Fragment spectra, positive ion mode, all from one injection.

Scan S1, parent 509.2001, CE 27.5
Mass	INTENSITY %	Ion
509.1996	100	precursor
491.1892	12	C23H32NaO10+ loss of H2O
463.1943	17	C22H32NaO9+ loss of CH2O2
447.1993	67	C22H32NaO8+ loss of CH2O3
369.1520	3	C16H26NaO8+
367.1362	10	C16H24NaO8+
351.1411	13	C16H24NaO7+
85.0291	3	C4H5O2+
70.0410	4
Identity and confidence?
Ion formula probably C23H34NaO11+. Confidence 0.67.

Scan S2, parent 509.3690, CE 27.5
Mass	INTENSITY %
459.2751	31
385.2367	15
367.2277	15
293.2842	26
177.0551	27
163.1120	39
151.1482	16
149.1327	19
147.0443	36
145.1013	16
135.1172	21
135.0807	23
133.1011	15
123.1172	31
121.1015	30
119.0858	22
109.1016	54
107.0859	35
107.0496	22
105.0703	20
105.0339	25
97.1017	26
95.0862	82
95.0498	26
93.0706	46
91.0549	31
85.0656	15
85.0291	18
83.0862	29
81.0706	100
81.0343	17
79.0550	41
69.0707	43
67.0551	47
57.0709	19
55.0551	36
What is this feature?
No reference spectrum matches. Candidate ion formulas, none certain: C26H53O9+ 0.78. The first would be C26H52O9 as [M+H]+. Assuming C26H53O9+: main product ions: 177.0551 C10H9O3+, 163.1120 C11H15O+, 151.1482 C11H19+, 149.1327 C11H17+, 147.0443 C9H7O2+, 145.1013 C11H13+, 135.1172 C10H15+, 135.0807 C9H11O+, 133.1011 C10H13+, 123.1172 C9H15+, 121.1015 C9H13+, 119.0858 C9H11+, 109.1016 C8H13+, 107.0859 C8H11+, 107.0496 C7H7O+, 105.0703 C8H9+, 105.0339 C7H5O+, 97.1017 C7H13+, 95.0862 C7H11+, 95.0498 C6H7O+, 93.0706 C7H9+, 91.0549 C7H7+, 85.0656 C5H9O+, 85.0291 C4H5O2+, 83.0862 C6H11+, 81.0706 C6H9+, 81.0343 C5H5O+, 79.0550 C6H7+, 69.0707 C5H9+, 67.0551 C5H7+, 57.0709 C4H9+, 55.0551 C4H7+.

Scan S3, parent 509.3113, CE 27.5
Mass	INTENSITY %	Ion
491.3026	32	C28H43O7+ loss of H2O
477.2851	60	C27H41O7+ loss of CH4O
459.2744	100	C27H39O6+ loss of CH6O2
385.2378	54
367.2267	60
293.1752	22	C17H25O4+
227.1276	20	C12H19O4+
219.1373	23	C14H19O2+
163.1121	18	C11H15O+
145.0649	21	C10H9O+
135.0803	23	C9H11O+
131.0856	27	C10H11+
125.0964	28	C8H13O+
121.1016	26	C9H13+
121.0649	31	C8H9O+
119.0860	21	C9H11+
117.0703	20	C9H9+
109.1016	19	C8H13+
109.0653	38	C7H9O+
107.0861	32	C8H11+
107.0495	47	C7H7O+
105.0704	36	C8H9+
97.1018	36	C7H13+
95.0862	28	C7H11+
95.0498	50	C6H7O+
93.0705	67	C7H9+
91.0548	45	C7H7+
83.0863	24	C6H11+
81.0706	77	C6H9+
81.0341	22	C5H5O+
79.0550	69	C6H7+
71.0500	20	C4H7O+
69.0707	27	C5H9+
67.0551	56	C5H7+
55.0551	45	C4H7+
55.0187	19	C3H3O+
Which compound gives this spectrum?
Ion formula probably C28H45O8+. Confidence 0.78.

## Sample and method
Study organism: Salix chienii
Acquired on: Q Exactive
Project: Reference metabolome of Salix chienii, several tissues, redundant spectra removed
